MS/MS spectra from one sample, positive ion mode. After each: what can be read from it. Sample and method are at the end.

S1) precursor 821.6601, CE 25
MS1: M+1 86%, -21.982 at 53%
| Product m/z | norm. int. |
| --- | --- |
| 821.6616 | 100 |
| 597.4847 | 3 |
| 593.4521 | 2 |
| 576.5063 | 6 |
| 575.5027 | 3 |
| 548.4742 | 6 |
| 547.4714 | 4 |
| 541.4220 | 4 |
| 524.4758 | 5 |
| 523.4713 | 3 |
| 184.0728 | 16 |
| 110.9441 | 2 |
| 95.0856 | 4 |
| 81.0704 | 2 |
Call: Small ions: 95.0856 C7H11+, 81.0704 C6H9+. No formula scored well. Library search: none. Elutes at 922 s.

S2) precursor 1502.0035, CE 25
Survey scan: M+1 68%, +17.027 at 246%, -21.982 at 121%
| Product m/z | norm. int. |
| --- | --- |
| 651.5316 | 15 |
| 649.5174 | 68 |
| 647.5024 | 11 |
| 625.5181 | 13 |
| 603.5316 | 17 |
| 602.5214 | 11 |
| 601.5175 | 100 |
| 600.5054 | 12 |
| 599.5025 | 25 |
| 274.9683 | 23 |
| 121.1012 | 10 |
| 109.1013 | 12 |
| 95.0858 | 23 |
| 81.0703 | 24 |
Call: Ion formula probably C83H146NaO17P2+. What was isolated is the M+2 isotope of that ion. Elutes at 934 s.

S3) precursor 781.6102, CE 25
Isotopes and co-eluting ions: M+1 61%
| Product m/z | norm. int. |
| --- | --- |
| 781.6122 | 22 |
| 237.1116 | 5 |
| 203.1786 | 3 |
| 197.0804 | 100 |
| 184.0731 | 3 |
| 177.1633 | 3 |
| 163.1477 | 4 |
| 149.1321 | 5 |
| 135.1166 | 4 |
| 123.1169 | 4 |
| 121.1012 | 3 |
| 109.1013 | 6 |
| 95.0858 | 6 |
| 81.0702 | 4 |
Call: Small ions: 149.1321 C11H17+, 109.1013 C8H13+, 95.0858 C7H11+. No formula scored well. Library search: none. Elutes at 938 s.

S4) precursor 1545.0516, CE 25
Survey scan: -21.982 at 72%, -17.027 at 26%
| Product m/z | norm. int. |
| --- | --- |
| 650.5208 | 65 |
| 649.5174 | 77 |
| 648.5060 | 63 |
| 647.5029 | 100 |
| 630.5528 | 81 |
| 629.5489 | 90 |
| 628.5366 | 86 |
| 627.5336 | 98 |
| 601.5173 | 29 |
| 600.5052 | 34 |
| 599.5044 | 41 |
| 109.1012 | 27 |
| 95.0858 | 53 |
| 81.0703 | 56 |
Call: Ion formula probably C87H152NO17P2+. Some main peaks are unassigned, so the spectrum may be mixed. Elutes at 939 s.

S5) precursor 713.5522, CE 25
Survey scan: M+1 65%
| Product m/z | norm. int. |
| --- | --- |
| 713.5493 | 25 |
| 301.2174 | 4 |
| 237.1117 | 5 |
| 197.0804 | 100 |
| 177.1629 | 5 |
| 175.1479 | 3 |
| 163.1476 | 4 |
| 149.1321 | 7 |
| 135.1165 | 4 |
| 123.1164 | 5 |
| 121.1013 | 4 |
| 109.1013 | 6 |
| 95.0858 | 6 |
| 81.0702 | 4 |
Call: Ion formula probably C48H73O4+. Confidence 0.55. Elutes at 939 s.
Peak formulas, by exact mass: 713.5493 C48H73O4+ precursor | 237.1117 C13H17O4+ | 197.0804 C10H13O4+ | 149.1321 C11H17+ | 123.1164 C9H15+ | 109.1013 C8H13+ | 95.0858 C7H11+

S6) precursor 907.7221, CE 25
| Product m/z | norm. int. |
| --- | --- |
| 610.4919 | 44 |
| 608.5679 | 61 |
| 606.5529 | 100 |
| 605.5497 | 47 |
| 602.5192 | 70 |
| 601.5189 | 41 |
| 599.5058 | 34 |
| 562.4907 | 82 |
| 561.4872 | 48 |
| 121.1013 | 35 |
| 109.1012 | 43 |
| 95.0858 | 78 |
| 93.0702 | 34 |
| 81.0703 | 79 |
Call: Small ions: 121.1013 C9H13+, 109.1012 C8H13+, 95.0858 C7H11+, 93.0702 C7H9+, 81.0703 C6H9+. No formula scored well. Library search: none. Elutes at 939 s.

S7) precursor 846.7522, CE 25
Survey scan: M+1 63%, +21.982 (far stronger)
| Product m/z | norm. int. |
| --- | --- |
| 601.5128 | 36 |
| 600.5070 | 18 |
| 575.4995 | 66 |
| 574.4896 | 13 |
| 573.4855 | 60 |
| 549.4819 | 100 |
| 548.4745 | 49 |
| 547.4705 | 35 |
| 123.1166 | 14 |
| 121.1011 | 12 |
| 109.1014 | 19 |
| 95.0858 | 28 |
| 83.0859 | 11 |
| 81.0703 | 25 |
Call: Small ions: 123.1166 C9H15+, 121.1011 C9H13+, 109.1014 C8H13+, 95.0858 C7H11+, 83.0859 C6H11+, 81.0703 C6H9+. No formula scored well. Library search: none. Elutes at 943 s.

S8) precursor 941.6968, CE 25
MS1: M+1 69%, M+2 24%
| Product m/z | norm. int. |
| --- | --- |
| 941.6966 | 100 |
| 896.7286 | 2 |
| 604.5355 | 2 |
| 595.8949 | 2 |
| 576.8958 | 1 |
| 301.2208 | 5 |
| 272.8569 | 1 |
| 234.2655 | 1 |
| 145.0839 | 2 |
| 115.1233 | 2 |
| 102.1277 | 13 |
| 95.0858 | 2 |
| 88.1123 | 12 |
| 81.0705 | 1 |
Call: The ion is C59H98KO6+. Another ion of the same compound would help confirm this. Elutes at 946 s.

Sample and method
Organism or sample type: Mus musculus
Acquired on: Thermo Q Exactive Plus Orbitrap
Study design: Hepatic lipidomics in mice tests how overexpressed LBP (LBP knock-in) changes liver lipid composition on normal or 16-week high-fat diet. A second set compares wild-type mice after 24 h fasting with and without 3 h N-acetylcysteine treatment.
Method: positive mode, reversed phase C18
Material: liver
Time: 3 h NAC
Treatment: 24 h fasting then N-acetylcysteine
Genotype: wild type
Project: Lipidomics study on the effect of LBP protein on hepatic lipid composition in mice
